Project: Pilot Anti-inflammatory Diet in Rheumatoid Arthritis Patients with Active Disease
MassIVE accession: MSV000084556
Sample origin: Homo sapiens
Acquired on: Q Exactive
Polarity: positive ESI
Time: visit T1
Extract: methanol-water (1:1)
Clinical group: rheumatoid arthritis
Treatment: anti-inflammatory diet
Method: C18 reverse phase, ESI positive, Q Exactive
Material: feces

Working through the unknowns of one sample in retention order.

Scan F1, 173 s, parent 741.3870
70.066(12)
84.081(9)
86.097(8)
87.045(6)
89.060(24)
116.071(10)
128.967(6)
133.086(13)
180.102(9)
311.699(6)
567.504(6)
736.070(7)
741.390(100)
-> Low-mass fragments fit 116.071 C5H10NO2+, 89.060 C4H9O2+, 87.045 C4H7O2+, 86.097 C5H12N+, 84.081 C5H10N+, 70.066 C4H8N+. Often a marker: 89.060 (polyethylene glycol unit), 86.097 (leucine or isoleucine immonium), 84.081 (lysine or pipecolate immonium); isomers are possible. No confident formula. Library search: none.

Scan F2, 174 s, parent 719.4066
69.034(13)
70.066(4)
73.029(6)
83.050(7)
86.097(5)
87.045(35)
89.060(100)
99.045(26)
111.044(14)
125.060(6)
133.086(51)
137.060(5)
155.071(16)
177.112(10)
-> Best ion formula, uncertain: C32H63O17+. This ion alone may not settle the call. (p = 0.85).
Peak formulas, by exact mass: m/z 69.034 C4H5O+; m/z 73.029 C3H5O2+; m/z 83.050 C5H7O+; m/z 87.045 C4H7O2+; m/z 89.060 C4H9O2+; m/z 99.045 C5H7O2+; m/z 111.044 C6H7O2+; m/z 125.060 C7H9O2+; m/z 133.086 C6H13O3+; m/z 137.060 C8H9O2+; m/z 155.071 C8H11O3+; m/z 177.112 C8H17O4+

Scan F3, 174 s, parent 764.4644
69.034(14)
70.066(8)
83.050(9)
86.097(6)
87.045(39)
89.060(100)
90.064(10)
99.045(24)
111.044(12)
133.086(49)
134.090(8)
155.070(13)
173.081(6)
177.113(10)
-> Low-mass fragments fit 133.086 C6H13O3+, 111.044 C6H7O2+, 99.045 C5H7O2+, 89.060 C4H9O2+, 87.045 C4H7O2+, 86.097 C5H12N+, 83.050 C5H7O+, 70.066 C4H8N+, 69.034 C4H5O+. Often a marker: 133.086 (polyethylene glycol unit), 89.060 (polyethylene glycol unit); isomers are possible. No confident formula. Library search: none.

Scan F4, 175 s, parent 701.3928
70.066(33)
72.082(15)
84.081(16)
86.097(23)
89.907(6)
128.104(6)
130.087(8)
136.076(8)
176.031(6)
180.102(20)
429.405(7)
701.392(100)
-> Low-mass fragments fit 130.087 C6H12NO2+, 86.097 C5H12N+, 84.081 C5H10N+, 72.082 C4H10N+, 70.066 C4H8N+. Often a marker: 86.097 (leucine or isoleucine immonium), 84.081 (lysine or pipecolate immonium), 70.066 (proline immonium); isomers are possible. No confident formula. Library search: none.

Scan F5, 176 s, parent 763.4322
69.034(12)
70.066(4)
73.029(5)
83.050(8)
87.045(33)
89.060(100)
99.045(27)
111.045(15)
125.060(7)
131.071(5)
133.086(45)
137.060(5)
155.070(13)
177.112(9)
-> Low-mass fragments fit 133.086 C6H13O3+, 131.071 C6H11O3+, 125.060 C7H9O2+, 111.045 C6H7O2+, 99.045 C5H7O2+, 89.060 C4H9O2+, 87.045 C4H7O2+, 83.050 C5H7O+, 69.034 C4H5O+. Often a marker: 133.086 (polyethylene glycol unit), 89.060 (polyethylene glycol unit); isomers are possible. No confident formula. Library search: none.

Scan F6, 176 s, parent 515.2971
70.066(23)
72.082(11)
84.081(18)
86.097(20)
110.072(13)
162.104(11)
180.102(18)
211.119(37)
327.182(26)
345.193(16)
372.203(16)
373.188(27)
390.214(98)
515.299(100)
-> Low-mass fragments fit 86.097 C5H12N+, 84.081 C5H10N+, 70.066 C4H8N+. Often a marker: 86.097 (leucine or isoleucine immonium), 84.081 (lysine or pipecolate immonium), 70.066 (proline immonium); isomers are possible. No confident formula. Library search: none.

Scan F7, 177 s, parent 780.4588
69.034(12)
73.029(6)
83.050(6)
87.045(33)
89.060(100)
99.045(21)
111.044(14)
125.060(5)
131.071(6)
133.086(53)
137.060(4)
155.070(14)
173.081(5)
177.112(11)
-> Low-mass fragments fit 133.086 C6H13O3+, 131.071 C6H11O3+, 125.060 C7H9O2+, 111.044 C6H7O2+, 99.045 C5H7O2+, 89.060 C4H9O2+, 87.045 C4H7O2+, 83.050 C5H7O+, 73.029 C3H5O2+, 69.034 C4H5O+. Often a marker: 133.086 (polyethylene glycol unit), 89.060 (polyethylene glycol unit); isomers are possible. No confident formula. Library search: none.

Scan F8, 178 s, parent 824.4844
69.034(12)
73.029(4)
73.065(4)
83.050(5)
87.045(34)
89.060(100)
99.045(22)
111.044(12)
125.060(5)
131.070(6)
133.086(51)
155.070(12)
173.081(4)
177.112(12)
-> Best ion formula, uncertain: C36H74NO19+. (p = 0.59).
Peak formulas, by exact mass: m/z 69.034 C4H5O+; m/z 73.029 C3H5O2+; m/z 73.065 C4H9O+; m/z 83.050 C5H7O+; m/z 87.045 C4H7O2+; m/z 89.060 C4H9O2+; m/z 99.045 C5H7O2+; m/z 111.044 C6H7O2+; m/z 125.060 C7H9O2+; m/z 131.070 C6H11O3+; m/z 133.086 C6H13O3+; m/z 155.070 C8H11O3+; m/z 177.112 C8H17O4+
Structure candidates for C36H70O19 [M+NH4]+, most likely first: OCCOCCOCCOCCOCCOCCOCCOCCOC1COC2C(OCCOCCOCCOCCOCCOCCOCCO)COC12 (in silico) 0.09; OCCOCCOCCOCCOCCOCCOCCOCCOCCOC1COC2C(OCCOCCOCCOCCOCCOCCO)COC12 (in silico) 0.03; other 0.88

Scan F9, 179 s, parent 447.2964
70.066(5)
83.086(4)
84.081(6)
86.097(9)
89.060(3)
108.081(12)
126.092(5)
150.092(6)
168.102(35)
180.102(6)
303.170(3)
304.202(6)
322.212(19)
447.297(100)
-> Best ion formula, uncertain: C24H39N4O4+. (p = 0.78).
Peak formulas, by exact mass: m/z 70.066 C4H8N+; m/z 83.086 C6H11+; m/z 84.081 C5H10N+; m/z 86.097 C5H12N+; m/z 108.081 C7H10N+; m/z 126.092 C7H12NO+; m/z 150.092 C9H12NO+; m/z 168.102 C9H14NO2+; m/z 180.102 C10H14NO2+; m/z 303.170 C17H23N2O3+; m/z 304.202 C17H26N3O2+; m/z 322.212 C17H28N3O3+; m/z 447.297 C24H39N4O4+ precursor

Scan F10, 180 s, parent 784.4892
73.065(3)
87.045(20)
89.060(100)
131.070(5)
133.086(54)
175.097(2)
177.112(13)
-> [M+NH4]+ of C34H70O18, probably HO-PEG17-OH, OCCOCCOCCOCCOCCOCCOCCOCCOCCOCCOCCOCCOCCOCCOCCOCCOCCO. (p = 0.87).
Peak formulas, by exact mass: m/z 87.045 C4H7O2+; m/z 89.060 C4H9O2+ from *CCOCCO; m/z 131.070 C6H11O3+; m/z 133.086 C6H13O3+ from *CCOCCOCCO; m/z 177.112 C8H17O4+ from *CCOCCOCCOCCO
Structure candidates for C34H70O18 [M+NH4]+, most likely first: HO-PEG17-OH, OCCOCCOCCOCCOCCOCCOCCOCCOCCOCCOCCOCCOCCOCCOCCOCCOCCO 0.87; other 0.13

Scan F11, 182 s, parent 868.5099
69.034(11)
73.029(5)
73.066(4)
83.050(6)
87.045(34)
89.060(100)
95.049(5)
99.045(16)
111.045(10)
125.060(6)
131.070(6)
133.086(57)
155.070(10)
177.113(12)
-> Low-mass fragments fit 133.086 C6H13O3+, 131.070 C6H11O3+, 125.060 C7H9O2+, 111.045 C6H7O2+, 99.045 C5H7O2+, 89.060 C4H9O2+, 87.045 C4H7O2+, 83.050 C5H7O+, 73.029 C3H5O2+, 69.034 C4H5O+. Often a marker: 133.086 (polyethylene glycol unit), 89.060 (polyethylene glycol unit); isomers are possible. No confident formula. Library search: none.

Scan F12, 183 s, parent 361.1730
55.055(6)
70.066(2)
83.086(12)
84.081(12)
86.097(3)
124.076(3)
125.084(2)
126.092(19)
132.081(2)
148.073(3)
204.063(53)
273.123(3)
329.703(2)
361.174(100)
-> Low-mass fragments fit 126.092 C7H12NO+, 84.081 C5H10N+, 83.086 C6H11+, 55.055 C4H7+. Often a marker: 84.081 (lysine or pipecolate immonium); isomers are possible. No confident formula. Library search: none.

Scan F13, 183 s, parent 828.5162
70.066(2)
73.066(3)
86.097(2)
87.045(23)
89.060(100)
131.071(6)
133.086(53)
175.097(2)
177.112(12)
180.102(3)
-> [M+NH4]+ of C36H74O19, probably OCCOCCOCCOCCOCCOCCOCCOCCOCCOCCOCCOCCOCCOCCOCCOCCOCCOCCO. Class: Organooxygen compounds. (p = 0.70).
Peak formulas, by exact mass: m/z 87.045 C4H7O2+; m/z 89.060 C4H9O2+ from *CCOCCO; m/z 131.071 C6H11O3+; m/z 133.086 C6H13O3+ from *CCOCCOCCO; m/z 177.112 C8H17O4+ from *CCOCCOCCOCCO
Structure candidates for C36H74O19 [M+NH4]+, most likely first: OCCOCCOCCOCCOCCOCCOCCOCCOCCOCCOCCOCCOCCOCCOCCOCCOCCOCCO 0.70; other 0.30

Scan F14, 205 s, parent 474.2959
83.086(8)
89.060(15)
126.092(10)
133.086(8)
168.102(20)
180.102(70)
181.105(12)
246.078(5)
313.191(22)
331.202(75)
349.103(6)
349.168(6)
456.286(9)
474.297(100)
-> Losses from the precursor: H2O to 456.286. Low-mass fragments fit 126.092 C7H12NO+, 89.060 C4H9O2+, 83.086 C6H11+. Often a marker: 89.060 (polyethylene glycol unit); isomers are possible. No confident formula. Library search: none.

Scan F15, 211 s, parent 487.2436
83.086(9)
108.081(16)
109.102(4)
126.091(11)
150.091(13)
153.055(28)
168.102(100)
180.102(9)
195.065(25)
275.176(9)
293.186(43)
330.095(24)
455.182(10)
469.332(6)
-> Low-mass fragments fit 153.055 C8H9O3+, 126.091 C7H12NO+, 108.081 C7H10N+, 83.086 C6H11+. Tentative formulas, best first: C26H35N2O7+ (85% of fragment height). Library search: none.

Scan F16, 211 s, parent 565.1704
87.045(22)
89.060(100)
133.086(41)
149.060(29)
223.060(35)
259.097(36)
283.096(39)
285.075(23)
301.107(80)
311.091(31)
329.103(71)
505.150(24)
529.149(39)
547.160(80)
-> Losses from the precursor: H2O to 547.160, 2 H2O to 529.149, C2H4O2 to 505.150. Low-mass fragments fit 89.060 C4H9O2+, 87.045 C4H7O2+. Often a marker: 89.060 (polyethylene glycol unit); isomers are possible. No confident formula. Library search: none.

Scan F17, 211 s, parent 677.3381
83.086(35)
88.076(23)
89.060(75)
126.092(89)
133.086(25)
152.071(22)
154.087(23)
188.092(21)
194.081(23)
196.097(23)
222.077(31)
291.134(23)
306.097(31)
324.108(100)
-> Low-mass fragments fit 154.087 C8H12NO2+, 126.092 C7H12NO+, 89.060 C4H9O2+, 88.076 C4H10NO+, 83.086 C6H11+. Often a marker: 89.060 (polyethylene glycol unit); isomers are possible. No confident formula. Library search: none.

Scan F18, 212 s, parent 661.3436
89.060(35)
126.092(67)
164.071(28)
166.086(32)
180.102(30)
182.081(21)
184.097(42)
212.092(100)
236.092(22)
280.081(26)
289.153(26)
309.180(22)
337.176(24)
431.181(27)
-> Best ion formula, uncertain: C33H49N4O10+. This ion alone may not settle the call. (p = 0.65).
Peak formulas, by exact mass: m/z 89.060 C4H9O2+; m/z 126.092 C7H12NO+; m/z 164.071 C9H10NO2+; m/z 166.086 C9H12NO2+; m/z 180.102 C10H14NO2+; m/z 182.081 C9H12NO3+; m/z 184.097 C9H14NO3+; m/z 212.092 C10H14NO4+; m/z 236.092 C12H14NO4+; m/z 309.180 C16H25N2O4+; m/z 337.176 C17H25N2O5+; m/z 431.181 C22H27N2O7+

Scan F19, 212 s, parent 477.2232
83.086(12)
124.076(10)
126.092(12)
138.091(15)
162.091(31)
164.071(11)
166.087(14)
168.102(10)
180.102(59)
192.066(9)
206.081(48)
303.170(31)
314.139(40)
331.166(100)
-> Losses from the precursor: C6H10O4 to 331.166. Low-mass fragments fit 126.092 C7H12NO+, 124.076 C7H10NO+, 83.086 C6H11+. Tentative formulas, best first: C24H33N2O8+ (100% of fragment height). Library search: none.

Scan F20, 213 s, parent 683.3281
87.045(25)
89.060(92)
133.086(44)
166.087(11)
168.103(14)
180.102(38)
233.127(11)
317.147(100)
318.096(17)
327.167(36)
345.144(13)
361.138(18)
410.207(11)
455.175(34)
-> Low-mass fragments fit 133.086 C6H13O3+, 89.060 C4H9O2+, 87.045 C4H7O2+. Often a marker: 133.086 (polyethylene glycol unit), 89.060 (polyethylene glycol unit); isomers are possible. No confident formula. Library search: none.

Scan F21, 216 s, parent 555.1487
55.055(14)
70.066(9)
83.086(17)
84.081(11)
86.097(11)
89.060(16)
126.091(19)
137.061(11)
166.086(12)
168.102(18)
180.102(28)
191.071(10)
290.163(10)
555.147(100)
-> Low-mass fragments fit 137.061 C8H9O2+, 89.060 C4H9O2+, 86.097 C5H12N+, 84.081 C5H10N+, 83.086 C6H11+, 70.066 C4H8N+. Often a marker: 89.060 (polyethylene glycol unit), 86.097 (leucine or isoleucine immonium), 84.081 (lysine or pipecolate immonium); isomers are possible. No confident formula. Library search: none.

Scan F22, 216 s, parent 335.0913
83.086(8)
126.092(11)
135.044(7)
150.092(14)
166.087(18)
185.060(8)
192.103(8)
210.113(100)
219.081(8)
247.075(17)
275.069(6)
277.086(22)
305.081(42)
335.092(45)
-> Ion formula C20H15O5+; adduct and structure open. This ion alone may not settle the call. Much of the strong signal is not assigned to this ion.

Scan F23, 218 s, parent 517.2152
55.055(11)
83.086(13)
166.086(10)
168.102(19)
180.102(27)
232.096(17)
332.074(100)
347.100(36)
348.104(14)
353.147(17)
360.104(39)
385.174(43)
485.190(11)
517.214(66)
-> Losses from the precursor: CH4O to 485.190, C5H8O4 to 385.174. Low-mass fragments fit 83.086 C6H11+, 55.055 C4H7+. No confident formula. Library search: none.

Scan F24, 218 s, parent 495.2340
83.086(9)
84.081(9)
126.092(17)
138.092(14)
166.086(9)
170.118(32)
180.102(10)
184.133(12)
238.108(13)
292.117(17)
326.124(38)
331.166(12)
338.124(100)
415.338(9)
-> Best ion formula, uncertain: C24H35N2O9+. (p = 0.63).
Peak formulas, by exact mass: m/z 83.086 C6H11+; m/z 84.081 C5H10N+; m/z 126.092 C7H12NO+; m/z 138.092 C8H12NO+; m/z 166.086 C9H12NO2+; m/z 170.118 C9H16NO2+; m/z 180.102 C10H14NO2+; m/z 184.133 C10H18NO2+; m/z 238.108 C12H16NO4+; m/z 292.117 C15H18NO5+; m/z 326.124 C15H20NO7+; m/z 331.166 C18H23N2O4+; m/z 338.124 C16H20NO7+

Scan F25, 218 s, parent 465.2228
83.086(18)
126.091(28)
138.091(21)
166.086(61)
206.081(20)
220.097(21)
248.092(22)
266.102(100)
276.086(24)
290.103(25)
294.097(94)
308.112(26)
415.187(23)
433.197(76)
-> Losses from the precursor: CH4O to 433.197. Low-mass fragments fit 83.086 C6H11+. Tentative formulas, best first: C23H33N2O8+ (100% of fragment height). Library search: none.

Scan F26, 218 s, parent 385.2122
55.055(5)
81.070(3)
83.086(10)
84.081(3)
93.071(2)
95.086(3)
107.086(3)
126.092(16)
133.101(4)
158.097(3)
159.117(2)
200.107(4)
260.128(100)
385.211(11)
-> Tentative formulas, best first: C22H29N2O4+ (97% of fragment height). Top candidate: [M+H]+ of C22H28N2O4. Under C22H29N2O4+: fragments: 260.128 C15H18NO3+, 126.092 C7H12NO+, 83.086 C6H11+, 55.055 C4H7+. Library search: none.

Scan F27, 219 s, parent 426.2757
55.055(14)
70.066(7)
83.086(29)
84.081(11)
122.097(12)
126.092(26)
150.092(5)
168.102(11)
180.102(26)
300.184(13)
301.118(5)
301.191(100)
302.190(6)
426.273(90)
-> Tentative formulas, best first: C25H36N3O3+ (88% of fragment height). Top candidate: [M+H]+ of C25H35N3O3. Under C25H36N3O3+: main product ions: 302.190 C22H24N+, 301.191 C18H25N2O2+, 180.102 C10H14NO2+, 168.102 C9H14NO2+, 150.092 C9H12NO+, 126.092 C7H12NO+, 122.097 C8H12N+, 84.081 C5H10N+, 83.086 C6H11+, 70.066 C4H8N+, 55.055 C4H7+. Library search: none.

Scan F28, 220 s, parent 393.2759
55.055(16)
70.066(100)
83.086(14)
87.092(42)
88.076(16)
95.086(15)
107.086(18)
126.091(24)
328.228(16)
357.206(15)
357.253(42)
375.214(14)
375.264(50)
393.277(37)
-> Likely formula C22H36N2O4 ([M+H]+, ion C22H37N2O4+). (p = 0.82).
Peak formulas, by exact mass: m/z 55.055 C4H7+; m/z 70.066 C4H8N+; m/z 83.086 C6H11+; m/z 87.092 C4H11N2+; m/z 88.076 C4H10NO+; m/z 95.086 C7H11+; m/z 107.086 C8H11+; m/z 126.091 C7H12NO+; m/z 328.228 C21H30NO2+ (CH7NO2 lost); m/z 357.253 C22H33N2O2+ (2 H2O lost); m/z 375.264 C22H35N2O3+ (H2O lost); m/z 393.277 C22H37N2O4+ precursor

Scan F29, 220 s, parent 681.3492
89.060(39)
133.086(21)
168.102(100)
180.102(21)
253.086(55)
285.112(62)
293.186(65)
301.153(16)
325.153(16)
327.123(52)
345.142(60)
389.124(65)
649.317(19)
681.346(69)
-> Low-mass fragments fit 133.086 C6H13O3+, 89.060 C4H9O2+. Often a marker: 133.086 (polyethylene glycol unit), 89.060 (polyethylene glycol unit); isomers are possible. No confident formula. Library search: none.
